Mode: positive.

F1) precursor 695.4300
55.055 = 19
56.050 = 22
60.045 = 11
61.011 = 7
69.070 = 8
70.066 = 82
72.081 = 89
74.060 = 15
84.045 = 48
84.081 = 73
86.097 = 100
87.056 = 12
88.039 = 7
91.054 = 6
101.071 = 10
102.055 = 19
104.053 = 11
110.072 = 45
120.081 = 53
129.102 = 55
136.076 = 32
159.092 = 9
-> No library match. No confident formula. By mass alone: 159.092 C10H11N2+, 136.076 C8H10NO+, 129.102 C6H13N2O+, 120.081 C8H10N+, 110.072 C5H8N3+, 102.055 C4H8NO2+, 101.071 C4H9N2O+, 91.054 C7H7+, 88.039 C3H6NO2+, 87.056 C3H7N2O+, 86.097 C5H12N+, 84.081 C5H10N+, 84.045 C4H6NO+, 74.060 C3H8NO+, 72.081 C4H10N+, 70.066 C4H8N+, 69.070 C5H9+, 60.045 C2H6NO+, 56.050 C3H6N+, 55.055 C4H7+. Often a marker: 136.076 (tyrosine immonium), 120.081 (phenylalanine immonium), 110.072 (histidine immonium); isomers are possible. RT 268 s.

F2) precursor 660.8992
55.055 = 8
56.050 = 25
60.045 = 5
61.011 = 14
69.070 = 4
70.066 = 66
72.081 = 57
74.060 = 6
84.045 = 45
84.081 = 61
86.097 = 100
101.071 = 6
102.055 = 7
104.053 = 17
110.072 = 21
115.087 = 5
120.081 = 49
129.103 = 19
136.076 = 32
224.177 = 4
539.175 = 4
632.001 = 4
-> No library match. No confident formula. By mass alone: 136.076 C8H10NO+, 129.103 C6H13N2O+, 120.081 C8H10N+, 110.072 C5H8N3+, 102.055 C4H8NO2+, 101.071 C4H9N2O+, 86.097 C5H12N+, 84.081 C5H10N+, 84.045 C4H6NO+, 74.060 C3H8NO+, 72.081 C4H10N+, 70.066 C4H8N+, 60.045 C2H6NO+, 56.050 C3H6N+, 55.055 C4H7+. Often a marker: 136.076 (tyrosine immonium), 120.081 (phenylalanine immonium), 110.072 (histidine immonium); isomers are possible. RT 320 s.

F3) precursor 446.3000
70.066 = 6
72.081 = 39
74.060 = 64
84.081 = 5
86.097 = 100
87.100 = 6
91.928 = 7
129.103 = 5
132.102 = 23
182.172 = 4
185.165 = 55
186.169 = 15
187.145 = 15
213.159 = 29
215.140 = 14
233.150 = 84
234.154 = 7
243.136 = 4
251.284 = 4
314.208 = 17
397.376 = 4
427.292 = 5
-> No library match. No confident formula. By mass alone: 132.102 C6H14NO2+, 86.097 C5H12N+, 84.081 C5H10N+, 74.060 C3H8NO+, 72.081 C4H10N+, 70.066 C4H8N+. Often a marker: 86.097 (leucine or isoleucine immonium); isomers are possible. RT 177 s.

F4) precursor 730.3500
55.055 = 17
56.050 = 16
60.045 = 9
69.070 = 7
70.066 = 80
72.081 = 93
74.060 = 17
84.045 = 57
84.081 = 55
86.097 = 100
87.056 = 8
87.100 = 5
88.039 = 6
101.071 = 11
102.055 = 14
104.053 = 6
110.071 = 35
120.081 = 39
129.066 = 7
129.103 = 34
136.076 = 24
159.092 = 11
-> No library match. Candidate ion formulas, none certain: C44H48N3O7+ 0.11. By mass alone: 159.092 C10H11N2+, 136.076 C8H10NO+, 129.103 C6H13N2O+, 129.066 C5H9N2O2+, 120.081 C8H10N+, 110.071 C5H8N3+, 102.055 C4H8NO2+, 101.071 C4H9N2O+, 88.039 C3H6NO2+, 87.056 C3H7N2O+, 86.097 C5H12N+, 84.081 C5H10N+, 84.045 C4H6NO+, 74.060 C3H8NO+, 72.081 C4H10N+, 70.066 C4H8N+, 69.070 C5H9+, 60.045 C2H6NO+, 56.050 C3H6N+, 55.055 C4H7+. Often a marker: 136.076 (tyrosine immonium), 120.081 (phenylalanine immonium), 110.071 (histidine immonium); isomers are possible. RT 268 s.

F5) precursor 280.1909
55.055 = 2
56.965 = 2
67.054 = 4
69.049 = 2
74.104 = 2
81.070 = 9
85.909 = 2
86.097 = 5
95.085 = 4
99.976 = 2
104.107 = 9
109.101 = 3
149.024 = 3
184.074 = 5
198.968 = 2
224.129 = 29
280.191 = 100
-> The ion is C16H26NO3+. This scan alone may not settle the call. (p = 0.96). RT 371 s.
Fragment ions: 55.055: C4H7+; 67.054: C5H7+; 81.070: C6H9+; 86.097: C5H12N+; 95.085: C7H11+; 104.107: C5H14NO+; 109.101: C8H13+; 149.024: C8H5O3+; 224.129: C12H18NO3+ (loss of C4H8); 280.191: precursor

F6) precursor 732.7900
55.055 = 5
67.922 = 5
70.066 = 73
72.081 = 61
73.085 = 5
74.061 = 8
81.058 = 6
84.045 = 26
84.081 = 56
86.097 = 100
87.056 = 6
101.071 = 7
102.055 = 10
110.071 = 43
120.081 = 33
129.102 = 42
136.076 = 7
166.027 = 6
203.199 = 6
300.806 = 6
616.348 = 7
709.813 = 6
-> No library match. No confident formula. By mass alone: 136.076 C8H10NO+, 129.102 C6H13N2O+, 120.081 C8H10N+, 110.071 C5H8N3+, 102.055 C4H8NO2+, 101.071 C4H9N2O+, 87.056 C3H7N2O+, 86.097 C5H12N+, 84.081 C5H10N+, 84.045 C4H6NO+, 74.061 C3H8NO+, 72.081 C4H10N+, 70.066 C4H8N+, 55.055 C4H7+. Often a marker: 120.081 (phenylalanine immonium), 110.071 (histidine immonium), 86.097 (leucine or isoleucine immonium); isomers are possible. RT 242 s.

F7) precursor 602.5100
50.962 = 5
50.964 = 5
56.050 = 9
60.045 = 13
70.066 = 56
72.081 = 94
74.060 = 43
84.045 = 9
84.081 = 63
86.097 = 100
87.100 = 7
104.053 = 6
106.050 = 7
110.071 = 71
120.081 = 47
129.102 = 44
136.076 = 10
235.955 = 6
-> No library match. Candidate ion formulas, none certain: C33H68N3O6+ 0.18. By mass alone: 136.076 C8H10NO+, 129.102 C6H13N2O+, 120.081 C8H10N+, 110.071 C5H8N3+, 106.050 C3H8NO3+, 86.097 C5H12N+, 84.081 C5H10N+, 84.045 C4H6NO+, 74.060 C3H8NO+, 72.081 C4H10N+, 70.066 C4H8N+, 60.045 C2H6NO+, 56.050 C3H6N+. Often a marker: 120.081 (phenylalanine immonium), 110.071 (histidine immonium), 86.097 (leucine or isoleucine immonium); isomers are possible. RT 262 s.

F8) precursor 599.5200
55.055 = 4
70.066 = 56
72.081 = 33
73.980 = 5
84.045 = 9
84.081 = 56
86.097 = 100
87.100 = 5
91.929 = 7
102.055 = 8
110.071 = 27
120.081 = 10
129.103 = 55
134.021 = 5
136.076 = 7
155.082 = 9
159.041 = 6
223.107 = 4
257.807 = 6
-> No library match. No confident formula. By mass alone: 155.082 C7H11N2O2+, 136.076 C8H10NO+, 129.103 C6H13N2O+, 120.081 C8H10N+, 110.071 C5H8N3+, 102.055 C4H8NO2+, 86.097 C5H12N+, 84.081 C5H10N+, 84.045 C4H6NO+, 72.081 C4H10N+, 70.066 C4H8N+. Often a marker: 110.071 (histidine immonium), 86.097 (leucine or isoleucine immonium), 84.081 (lysine or pipecolate immonium); isomers are possible. RT 234 s.

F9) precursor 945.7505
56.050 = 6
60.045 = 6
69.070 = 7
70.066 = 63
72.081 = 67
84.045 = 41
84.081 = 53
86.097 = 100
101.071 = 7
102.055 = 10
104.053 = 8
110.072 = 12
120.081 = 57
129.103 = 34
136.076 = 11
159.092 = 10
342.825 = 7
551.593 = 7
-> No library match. No confident formula. By mass alone: 159.092 C10H11N2+, 136.076 C8H10NO+, 129.103 C6H13N2O+, 120.081 C8H10N+, 110.072 C5H8N3+, 102.055 C4H8NO2+, 101.071 C4H9N2O+, 86.097 C5H12N+, 84.081 C5H10N+, 84.045 C4H6NO+, 72.081 C4H10N+, 70.066 C4H8N+, 69.070 C5H9+, 60.045 C2H6NO+, 56.050 C3H6N+. Often a marker: 120.081 (phenylalanine immonium), 86.097 (leucine or isoleucine immonium), 84.081 (lysine or pipecolate immonium); isomers are possible. RT 342 s.

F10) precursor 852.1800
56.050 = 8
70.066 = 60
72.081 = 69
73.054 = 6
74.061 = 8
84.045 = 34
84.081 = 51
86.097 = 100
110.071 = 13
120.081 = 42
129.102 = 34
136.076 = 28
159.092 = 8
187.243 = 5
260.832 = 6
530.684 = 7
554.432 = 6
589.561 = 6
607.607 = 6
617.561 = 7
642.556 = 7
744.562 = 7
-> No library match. No confident formula. By mass alone: 159.092 C10H11N2+, 136.076 C8H10NO+, 129.102 C6H13N2O+, 120.081 C8H10N+, 110.071 C5H8N3+, 86.097 C5H12N+, 84.081 C5H10N+, 84.045 C4H6NO+, 74.061 C3H8NO+, 72.081 C4H10N+, 70.066 C4H8N+, 56.050 C3H6N+. Often a marker: 136.076 (tyrosine immonium), 120.081 (phenylalanine immonium), 86.097 (leucine or isoleucine immonium); isomers are possible. RT 351 s.

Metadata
Source: Mus musculus
MS platform: Q Exactive
Study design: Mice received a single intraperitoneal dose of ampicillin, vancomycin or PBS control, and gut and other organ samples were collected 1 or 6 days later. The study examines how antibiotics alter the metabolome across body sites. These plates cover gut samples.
Material: esophagus
Extract: methanol-water (1:1)
Method: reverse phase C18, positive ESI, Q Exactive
Dataset: ABX 3D Mouse Plates 1-16
Keywords: 3DMouse
